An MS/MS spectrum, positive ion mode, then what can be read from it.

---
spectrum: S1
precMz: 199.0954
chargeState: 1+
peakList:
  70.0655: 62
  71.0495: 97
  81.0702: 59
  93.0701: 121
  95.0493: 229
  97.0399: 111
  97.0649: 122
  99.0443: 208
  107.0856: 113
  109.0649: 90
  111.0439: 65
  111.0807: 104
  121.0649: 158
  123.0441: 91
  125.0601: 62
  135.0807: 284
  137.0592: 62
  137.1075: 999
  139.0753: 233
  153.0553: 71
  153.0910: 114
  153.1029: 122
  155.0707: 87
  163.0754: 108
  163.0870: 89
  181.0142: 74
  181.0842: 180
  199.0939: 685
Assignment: Precursor loses H2O to 181.0842, 2 H2O to 163.0754, CH2O2 to 153.0910, C2H4O2 to 139.0753. Low-mass fragments fit 155.0707 C8H11O3+, 153.0553 C8H9O3+, 135.0807 C9H11O+, 125.0601 C7H9O2+, 123.0441 C7H7O2+, 121.0649 C8H9O+, 111.0807 C7H11O+, 111.0439 C6H7O2+, 109.0649 C7H9O+, 107.0856 C8H11+, 99.0443 C5H7O2+, 97.0649 C6H9O+, 95.0493 C6H7O+, 93.0701 C7H9+, 81.0702 C6H9+, 71.0495 C4H7O+, 70.0655 C4H8N+. Retention 0.4 min.

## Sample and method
Source: Homo sapiens
Acquired on: Q Exactive
Material: skin swab
Project: Pharm vs Control Skin study
